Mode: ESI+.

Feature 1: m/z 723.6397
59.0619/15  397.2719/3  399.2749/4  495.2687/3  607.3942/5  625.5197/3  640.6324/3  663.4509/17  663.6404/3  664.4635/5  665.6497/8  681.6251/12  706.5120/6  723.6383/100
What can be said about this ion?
Ion formula probably C47H83N2O3+. This ion alone may not settle the call. Elutes at 554 s.

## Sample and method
Species: Ovis aries
Study design: Pregnant sheep were exposed to three doses of bisphenol A (BPA) during gestation, and plasma lipid profiles were compared with untreated controls. The aim is to test whether gestational BPA exposure alters circulating free fatty acids and causes dyslipidemia.
Treatment: untreated control
Dose: none
Material: plasma
Study: Metabolomics Workbench ST000686 - GNPS - Lipodomics and Gestational bisphenol A (BPA) exposure
Tags: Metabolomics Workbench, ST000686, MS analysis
